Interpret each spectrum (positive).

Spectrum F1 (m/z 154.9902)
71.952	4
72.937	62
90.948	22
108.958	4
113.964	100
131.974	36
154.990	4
Likely inorganic or metal-containing ion. Estimated probability 0.80. tR 7.2 min.

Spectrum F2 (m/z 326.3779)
80.948	3
95.016	2
186.222	11 C12H28N+ (C10H20 lost)
292.759	3
304.354	2
326.378	100 precursor
[M]+ of C22H48N; a weak lead is Didecyl-dimethylammonium, CCCCCCCCCC[N+](C)(C)CCCCCCCCCC or something close to it. Likely class: Organonitrogen compounds. Estimated probability 0.66. tR 7.3 min.
Ranked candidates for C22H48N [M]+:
- Didecyl-dimethylammonium, CCCCCCCCCC[N+](C)(C)CCCCCCCCCC (66%)
- something else (34%)

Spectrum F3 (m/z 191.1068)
93.910	5
102.129	5
105.071	7 C8H9+ (C4H6O2 lost)
149.024	13
163.112	9 C11H15O+ (CO lost)
173.096	12 C12H13O+ (H2O lost)
191.107	100 precursor
Ion formula probably C12H15O2+. Estimated probability 0.90. tR 7.4 min.
Ranked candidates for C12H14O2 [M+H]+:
- 6,7-dimethyl-4a,5,8,8a-tetrahydronaphthalene-1,4-dione, CC1=C(C)CC2C(=O)C=CC(=O)C2C1 (17%)
- 2,8a-dimethyl-5,8-dihydro-4aH-naphthalene-1,4-dione, CC1=CC(=O)C2CC=CCC2(C)C1=O (10%)
- CC1=CC2CC(=O)C3=C(C)CCC13O2 (9%)
- something else (64%)

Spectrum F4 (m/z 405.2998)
64.978	13
77.905	2
80.948	4
91.914	2
104.092	2
151.076	100 C9H11O2+
152.080	3
160.115	3
191.107	25 C12H15O2+
200.953	3
205.123	4 C13H17O2+
338.290	3
387.291	3
[M+H]+ of C25H40O4; probably 11'-Carboxy-gamma-chromanol, Cc1c(O)cc2c(c1C)OC(C)(CCCC(C)CCCC(C)CCC(=O)O)CC2 or a near isomer. Likely class: Prenol lipids. Estimated probability 0.70. tR 7.4 min.
Ranked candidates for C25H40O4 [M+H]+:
- 11'-Carboxy-gamma-chromanol, Cc1c(O)cc2c(c1C)OC(C)(CCCC(C)CCCC(C)CCC(=O)O)CC2 (70%)
- something else (30%)

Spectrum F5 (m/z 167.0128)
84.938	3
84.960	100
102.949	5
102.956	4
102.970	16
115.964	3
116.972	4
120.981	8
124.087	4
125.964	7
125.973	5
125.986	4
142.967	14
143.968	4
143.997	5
Likely inorganic or metal-containing ion. Estimated probability 0.80. tR 7.4 min.

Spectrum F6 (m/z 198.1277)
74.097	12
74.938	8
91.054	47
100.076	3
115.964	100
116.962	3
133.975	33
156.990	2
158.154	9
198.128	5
Composition C14H16N+; not identified further. Much of the strong signal is not assigned to this ion. tR 7.5 min.

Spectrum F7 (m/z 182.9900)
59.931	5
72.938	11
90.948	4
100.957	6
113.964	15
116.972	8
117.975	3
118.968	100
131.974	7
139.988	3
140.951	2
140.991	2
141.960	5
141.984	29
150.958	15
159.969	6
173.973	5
Likely inorganic or metal-containing ion. Estimated probability 0.80. tR 7.6 min.

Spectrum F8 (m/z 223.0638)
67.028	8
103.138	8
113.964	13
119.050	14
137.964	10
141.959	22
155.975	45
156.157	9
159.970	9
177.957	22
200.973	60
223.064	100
Likely inorganic or metal-containing ion. Estimated probability 0.80. tR 7.6 min.

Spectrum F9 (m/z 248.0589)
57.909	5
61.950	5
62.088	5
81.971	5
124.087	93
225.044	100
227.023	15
Likely siloxane background ion. Estimated probability 0.95. tR 7.6 min.

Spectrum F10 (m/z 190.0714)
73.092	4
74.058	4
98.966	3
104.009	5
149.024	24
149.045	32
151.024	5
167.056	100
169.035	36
Likely siloxane background ion. Estimated probability 0.95. tR 7.6 min.

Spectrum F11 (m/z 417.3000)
50.057	5
64.978	41
73.911	5
81.070	9 C6H9+
95.086	7 C7H11+
149.096	7 C10H13O+
165.091	100 C10H13O2+
205.122	13
272.998	7
Ion C26H41O4+, likely [M+H]+ of C26H40O4; structure open. Likely class: Prenol lipids. Estimated probability 0.85. tR 7.6 min.
Ranked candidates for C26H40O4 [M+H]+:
- Cc1c(C)c2c(c(C)c1OCC(=O)O)CCC(C)(C=CCC(C)CCCC(C)C)O2 (7%)
- CC(=CCCCCC(C)C(=O)O)CCCC1(C)CCc2c(C)c(O)c(C)c(C)c2O1 (5%)
- CCCCCCCC=CC1(C)CCc2c(C)c(OCCCC(=O)O)c(C)c(C)c2O1 (4%)
- CC(=CCCC(C)CCCC1(C)CCc2c(C)c(O)c(C)c(C)c2O1)CCC(=O)O (in silico) (3%)
- something else (81%)

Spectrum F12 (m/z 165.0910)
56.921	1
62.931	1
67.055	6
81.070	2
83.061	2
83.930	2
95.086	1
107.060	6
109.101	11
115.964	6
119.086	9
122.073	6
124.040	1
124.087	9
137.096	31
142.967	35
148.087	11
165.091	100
Composition C10H13O2+; not identified further. Possibly formed in the source. tR 7.7 min.

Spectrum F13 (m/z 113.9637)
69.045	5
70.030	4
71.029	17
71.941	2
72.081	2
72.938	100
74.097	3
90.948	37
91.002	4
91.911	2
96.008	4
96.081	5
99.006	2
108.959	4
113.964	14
Reads as iron adduct ion (FeC2H4NO+). Estimated probability 0.97. tR 7.7 min.

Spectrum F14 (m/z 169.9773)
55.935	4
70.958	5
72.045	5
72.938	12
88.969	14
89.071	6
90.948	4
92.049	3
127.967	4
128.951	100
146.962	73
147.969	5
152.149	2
Likely inorganic or metal-containing ion. Estimated probability 0.80. tR 7.7 min.

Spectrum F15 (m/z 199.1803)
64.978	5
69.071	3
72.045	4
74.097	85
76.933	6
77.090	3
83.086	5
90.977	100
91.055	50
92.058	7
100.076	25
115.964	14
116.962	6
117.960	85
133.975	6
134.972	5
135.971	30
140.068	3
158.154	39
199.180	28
Ion formula probably C11H23N2O+. Much of the strong signal is not assigned to this ion. tR 7.7 min.

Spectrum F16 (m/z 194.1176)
58.066	15 C3H8N+ (C8H8O2 lost)
70.942	2
71.941	2
71.952	4
107.049	2
111.968	11
112.967	7
129.979	5
130.967	1
130.977	1
130.989	3
135.044	62 C8H7O2+ (C3H9N lost)
136.048	2
148.978	6
194.118	100 precursor
Ion C11H16NO2+, likely [M]+ of C11H16NO2; structure open. Estimated probability 0.75. tR 7.7 min.
Ranked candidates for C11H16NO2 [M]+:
- (4-carboxyphenyl)methyl-trimethylazanium, C[N+](C)(C)Cc1ccc(C(=O)O)cc1 (53%)
- something else (47%)

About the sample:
Species: Rattus norvegicus
Mass spectrometer: Q Exactive
Preparation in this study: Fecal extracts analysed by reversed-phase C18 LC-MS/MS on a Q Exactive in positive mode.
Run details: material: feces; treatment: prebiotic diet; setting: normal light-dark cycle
Title: ONR Primary - Rat - fecal
Tags: ONR, Stool, metabolomics, sleep, GNPS
Repository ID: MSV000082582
